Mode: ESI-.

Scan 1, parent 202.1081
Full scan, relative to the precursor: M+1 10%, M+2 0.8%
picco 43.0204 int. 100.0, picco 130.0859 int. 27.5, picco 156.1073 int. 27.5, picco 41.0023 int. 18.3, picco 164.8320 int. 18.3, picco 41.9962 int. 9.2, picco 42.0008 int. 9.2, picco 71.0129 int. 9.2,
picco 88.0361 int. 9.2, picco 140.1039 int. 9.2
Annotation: Composition C9H16NO4-; not identified further. This scan alone may not settle the call. Retention time: 2.9 min.

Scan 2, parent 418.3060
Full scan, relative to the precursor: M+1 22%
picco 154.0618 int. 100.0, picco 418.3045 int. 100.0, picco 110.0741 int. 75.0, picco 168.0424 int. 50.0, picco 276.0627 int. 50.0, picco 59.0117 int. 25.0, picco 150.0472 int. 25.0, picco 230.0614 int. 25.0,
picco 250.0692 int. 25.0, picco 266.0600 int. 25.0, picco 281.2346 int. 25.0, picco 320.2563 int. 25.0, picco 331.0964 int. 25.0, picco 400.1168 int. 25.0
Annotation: Ranked ion formulas (unconfirmed): C24H40N3O3- (score 0.11, explains 59%). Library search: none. Retention time: 2.9 min.

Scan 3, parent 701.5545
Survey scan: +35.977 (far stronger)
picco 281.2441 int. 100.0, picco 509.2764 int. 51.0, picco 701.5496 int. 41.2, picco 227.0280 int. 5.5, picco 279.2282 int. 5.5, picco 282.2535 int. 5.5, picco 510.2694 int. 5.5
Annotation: Tentative composition C39H78N2O6P-. This scan alone may not settle the call. Some main peaks are unassigned, so the spectrum may be mixed. Retention time: 2.9 min.

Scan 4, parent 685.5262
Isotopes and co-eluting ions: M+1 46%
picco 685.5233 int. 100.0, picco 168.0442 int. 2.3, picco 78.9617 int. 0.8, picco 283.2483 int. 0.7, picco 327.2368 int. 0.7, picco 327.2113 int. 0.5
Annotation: Likely the lipid SM 33:2;O2 (C38H75N2O6P, [M-H]-). Confidence 0.86. Retention time: 2.9 min.

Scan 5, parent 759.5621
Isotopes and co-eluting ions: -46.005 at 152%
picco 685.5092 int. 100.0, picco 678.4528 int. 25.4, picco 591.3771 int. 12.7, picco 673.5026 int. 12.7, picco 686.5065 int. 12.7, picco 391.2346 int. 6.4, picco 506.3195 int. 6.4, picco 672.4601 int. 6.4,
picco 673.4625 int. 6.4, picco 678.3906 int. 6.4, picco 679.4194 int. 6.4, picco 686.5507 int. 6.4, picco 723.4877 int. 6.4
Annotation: Tentative composition C41H80N2O8P-. This scan alone may not settle the call. Retention time: 2.9 min.

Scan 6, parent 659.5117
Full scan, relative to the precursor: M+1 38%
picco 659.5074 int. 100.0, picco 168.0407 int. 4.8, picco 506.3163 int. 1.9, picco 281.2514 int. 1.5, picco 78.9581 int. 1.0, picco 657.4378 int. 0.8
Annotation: Tentative composition C36H72N2O6P-. Retention time: 2.9 min.

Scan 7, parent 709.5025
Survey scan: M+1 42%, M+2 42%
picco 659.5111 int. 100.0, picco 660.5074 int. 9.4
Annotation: Tentative composition C37H75ClN2O6P-. Another ion of the same compound would help confirm this. Confidence 0.73. Retention time: 2.9 min.

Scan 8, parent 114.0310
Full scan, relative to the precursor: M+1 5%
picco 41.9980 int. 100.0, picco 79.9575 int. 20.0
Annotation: Composition C3H4N3O2-; not identified further. This scan alone may not settle the call. Confidence 0.98. Retention time: 3.0 min.
Possible structures for C3H5N3O2 [M-H]- (probability): 1-Aminohydantoin, NN1CC(=O)NC1=O: 0.14; not listed: 0.86
Peak assignments: 41.9980 CNO- (C2H4N2O lost)

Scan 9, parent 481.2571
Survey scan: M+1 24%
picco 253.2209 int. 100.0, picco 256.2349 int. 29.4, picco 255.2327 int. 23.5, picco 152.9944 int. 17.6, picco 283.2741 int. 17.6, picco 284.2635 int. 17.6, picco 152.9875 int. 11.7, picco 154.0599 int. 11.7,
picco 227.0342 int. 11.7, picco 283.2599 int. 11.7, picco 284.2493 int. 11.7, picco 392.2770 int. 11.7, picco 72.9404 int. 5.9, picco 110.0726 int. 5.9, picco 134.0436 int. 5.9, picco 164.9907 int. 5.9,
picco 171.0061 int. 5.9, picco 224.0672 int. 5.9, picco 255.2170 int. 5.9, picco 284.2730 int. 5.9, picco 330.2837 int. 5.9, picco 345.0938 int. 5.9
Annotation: Composition C22H42O9P-; not identified further. Retention time: 3.0 min.

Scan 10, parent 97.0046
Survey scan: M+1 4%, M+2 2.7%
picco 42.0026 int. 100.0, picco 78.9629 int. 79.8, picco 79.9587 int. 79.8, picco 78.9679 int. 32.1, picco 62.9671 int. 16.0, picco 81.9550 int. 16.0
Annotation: Likely inorganic or metal-containing ion. Confidence 0.80. Retention time: 3.0 min.

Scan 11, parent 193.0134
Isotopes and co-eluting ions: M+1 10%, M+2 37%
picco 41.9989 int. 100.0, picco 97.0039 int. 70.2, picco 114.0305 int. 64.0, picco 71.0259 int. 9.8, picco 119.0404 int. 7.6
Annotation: Likely Allantoin, NC(=O)NC1N=C(O)N=C1O (C4H6N4O3, [M+Cl]-). Likely class: Azoles. Confidence 0.89. Retention time: 3.0 min.
Possible structures for C4H6N4O3 [M+Cl]- (probability): Allantoin, NC(=O)NC1N=C(O)N=C1O: 0.89; not listed: 0.11
Peak assignments: 41.9989 CNO- cyanate; 71.0259 C2H3N2O-; 97.0039 C3HN2O2- (CH5ClN2O lost); 114.0305 C3H4N3O2- (CH2ClNO lost)

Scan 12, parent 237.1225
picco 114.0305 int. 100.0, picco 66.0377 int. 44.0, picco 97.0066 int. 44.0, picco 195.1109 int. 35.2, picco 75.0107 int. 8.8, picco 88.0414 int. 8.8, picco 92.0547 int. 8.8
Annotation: Losses from the precursor: C2H2O to 195.1109. Small ions: 88.0414 C3H6NO2-. No formula scored well. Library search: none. Retention time: 3.0 min.

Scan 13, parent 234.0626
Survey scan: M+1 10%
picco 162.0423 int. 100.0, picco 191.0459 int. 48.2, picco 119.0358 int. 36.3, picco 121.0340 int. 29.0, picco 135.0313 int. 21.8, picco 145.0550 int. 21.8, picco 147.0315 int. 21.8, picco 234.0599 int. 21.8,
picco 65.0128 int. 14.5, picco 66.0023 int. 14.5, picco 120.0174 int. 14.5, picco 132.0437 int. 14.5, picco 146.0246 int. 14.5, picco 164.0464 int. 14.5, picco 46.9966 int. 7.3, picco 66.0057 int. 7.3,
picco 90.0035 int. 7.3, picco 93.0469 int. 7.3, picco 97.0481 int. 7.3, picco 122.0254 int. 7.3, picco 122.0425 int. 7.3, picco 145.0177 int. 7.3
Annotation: Ion C9H8N5O3-, likely [M-H]- of C9H9N5O3; structure open. Confidence 0.80. Retention time: 3.0 min.
Possible structures for C9H9N5O3 [M-H]- (probability): 2-amino-6-(1-hydroxy-2-oxopropyl)-3H-pteridin-4-one, CC(=O)C(O)c1cnc2nc(N)[nH]c(=O)c2n1: 0.14; CC(=O)C(=O)C1=Nc2c(nc(N)[nH]c2=O)NC1: 0.09; 2-amino-6-[(Z)-1,2-dihydroxyprop-1-enyl]-3H-pteridin-4-one, CC(O)=C(O)c1cnc2nc(N)[nH]c(=O)c2n1: 0.06; not listed: 0.71
Peak assignments: 93.0469 C5H5N2-; 119.0358 C5H3N4-; 122.0254 C6H4NO2-; 135.0313 C5H3N4O- (C4H5NO2 lost); 162.0423 C6H4N5O- (C3H4O2 lost)

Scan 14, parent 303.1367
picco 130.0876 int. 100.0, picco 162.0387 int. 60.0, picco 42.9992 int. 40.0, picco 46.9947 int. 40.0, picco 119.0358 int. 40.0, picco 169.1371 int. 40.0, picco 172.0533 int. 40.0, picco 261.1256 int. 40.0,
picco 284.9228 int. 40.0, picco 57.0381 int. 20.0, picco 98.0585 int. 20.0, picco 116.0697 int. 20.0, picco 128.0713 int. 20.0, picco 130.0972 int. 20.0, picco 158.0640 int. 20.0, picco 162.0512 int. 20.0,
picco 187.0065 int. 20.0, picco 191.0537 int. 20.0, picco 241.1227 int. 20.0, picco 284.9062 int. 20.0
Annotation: Ion C13H23N2O4S-, likely [M-H]- of C13H24N2O4S; structure open. Likely class: Carboxylic acids and derivatives. This scan alone may not settle the call. Confidence 0.91. The spectrum may be mixed. Retention time: 3.0 min.
Possible structures for C13H24N2O4S [M-H]- (probability): N-acetyl-methionyl-isoleucine, CCC(C)C(NC(=O)C(CCSC)NC(C)=O)C(=O)O: 0.14; N-acetyl-methionyl-leucine, CSCCC(NC(C)=O)C(=O)NC(CC(C)C)C(=O)O: 0.10; not listed: 0.76
Peak assignments: 119.0358 C4H7O4-; 128.0713 C6H10NO2-; 130.0876 C6H12NO2-; 158.0640 C7H12NOS-; 162.0387 C9H8NS-; 187.0065 C7H7O4S-; 191.0537 C11H11OS-; 261.1256 C11H21N2O3S- (C2H2O lost)

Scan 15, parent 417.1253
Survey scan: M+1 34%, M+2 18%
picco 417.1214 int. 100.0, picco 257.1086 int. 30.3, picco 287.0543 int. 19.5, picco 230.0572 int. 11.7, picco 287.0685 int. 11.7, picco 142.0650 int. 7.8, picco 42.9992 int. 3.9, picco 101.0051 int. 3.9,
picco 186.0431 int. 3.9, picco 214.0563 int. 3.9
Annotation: Ranked ion formulas (unconfirmed): C21H19F2N2O5- (score 0.08, explains 100%). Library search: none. Retention time: 3.0 min.

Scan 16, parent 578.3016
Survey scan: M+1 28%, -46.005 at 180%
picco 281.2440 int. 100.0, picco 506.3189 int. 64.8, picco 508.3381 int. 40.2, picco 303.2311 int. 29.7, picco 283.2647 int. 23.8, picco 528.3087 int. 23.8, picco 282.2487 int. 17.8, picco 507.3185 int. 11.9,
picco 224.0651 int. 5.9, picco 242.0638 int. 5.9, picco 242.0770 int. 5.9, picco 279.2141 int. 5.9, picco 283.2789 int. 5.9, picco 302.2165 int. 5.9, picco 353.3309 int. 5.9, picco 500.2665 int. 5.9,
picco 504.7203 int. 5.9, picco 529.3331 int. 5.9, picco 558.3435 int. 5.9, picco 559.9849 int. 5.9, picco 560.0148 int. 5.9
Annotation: Tentative composition C28H50ClNO7P-. This scan alone may not settle the call. Retention time: 3.0 min.

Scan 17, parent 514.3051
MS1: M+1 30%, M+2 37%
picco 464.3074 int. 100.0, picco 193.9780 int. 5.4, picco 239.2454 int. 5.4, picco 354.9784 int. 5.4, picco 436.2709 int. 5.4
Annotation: Tentative composition C24H50ClNO6P-. This scan alone may not settle the call. Retention time: 3.0 min.

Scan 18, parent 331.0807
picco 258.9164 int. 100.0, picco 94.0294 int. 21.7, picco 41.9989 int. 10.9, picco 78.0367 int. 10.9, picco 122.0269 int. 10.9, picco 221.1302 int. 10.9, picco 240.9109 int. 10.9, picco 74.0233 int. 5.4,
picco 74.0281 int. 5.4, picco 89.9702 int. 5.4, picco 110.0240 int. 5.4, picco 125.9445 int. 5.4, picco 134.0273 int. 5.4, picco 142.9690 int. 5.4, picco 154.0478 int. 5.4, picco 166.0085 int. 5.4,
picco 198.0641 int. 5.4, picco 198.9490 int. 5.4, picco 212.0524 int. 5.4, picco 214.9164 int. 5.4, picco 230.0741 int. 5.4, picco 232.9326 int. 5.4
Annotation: Tentative composition C17H15O7-. This scan alone may not settle the call. Some main peaks are unassigned, so the spectrum may be mixed. The spectrum may be mixed. Retention time: 3.0 min.

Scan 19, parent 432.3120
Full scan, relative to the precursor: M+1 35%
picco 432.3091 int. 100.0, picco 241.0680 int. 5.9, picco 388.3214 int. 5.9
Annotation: Tentative composition C26H42NO4-. This scan alone may not settle the call. Confidence 0.83. Retention time: 3.0 min.
Peak assignments: 388.3214 C25H42NO2- (CO2 lost); 432.3091 C26H42NO4- precursor

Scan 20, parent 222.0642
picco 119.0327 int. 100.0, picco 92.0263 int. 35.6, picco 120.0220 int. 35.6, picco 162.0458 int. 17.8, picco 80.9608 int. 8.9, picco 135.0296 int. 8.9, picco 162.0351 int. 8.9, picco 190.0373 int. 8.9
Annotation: Tentative composition C8H8N5O3-. Confidence 0.68. Retention time: 3.0 min.
Peak assignments: 92.0263 C4H2N3-; 190.0373 C7H4N5O2- (CH4O lost)

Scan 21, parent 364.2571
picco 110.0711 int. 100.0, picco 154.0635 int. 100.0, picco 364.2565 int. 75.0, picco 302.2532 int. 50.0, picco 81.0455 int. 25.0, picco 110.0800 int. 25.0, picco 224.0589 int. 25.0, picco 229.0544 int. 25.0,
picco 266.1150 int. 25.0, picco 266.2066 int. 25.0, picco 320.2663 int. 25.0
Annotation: Losses from the precursor: CO2 to 320.2663. Small ions: 81.0455 C4H5N2-. No formula scored well. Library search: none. Retention time: 3.0 min.

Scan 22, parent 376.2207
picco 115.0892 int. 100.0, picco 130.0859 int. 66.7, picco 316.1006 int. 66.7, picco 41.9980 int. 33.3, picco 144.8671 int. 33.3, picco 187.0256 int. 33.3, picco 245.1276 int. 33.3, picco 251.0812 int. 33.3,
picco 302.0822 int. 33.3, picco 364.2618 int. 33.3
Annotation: Tentative composition C20H30N3O4-. This scan alone may not settle the call. Some main peaks are unassigned, so the spectrum may be mixed. The spectrum may be mixed. Retention time: 3.0 min.

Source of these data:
Species: Homo sapiens
Mass spectrometer: ABI Sciex 6600 TripleTOF
Strain: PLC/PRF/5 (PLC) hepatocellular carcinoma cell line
Material: Cultured cells
Genotype: wild type
Run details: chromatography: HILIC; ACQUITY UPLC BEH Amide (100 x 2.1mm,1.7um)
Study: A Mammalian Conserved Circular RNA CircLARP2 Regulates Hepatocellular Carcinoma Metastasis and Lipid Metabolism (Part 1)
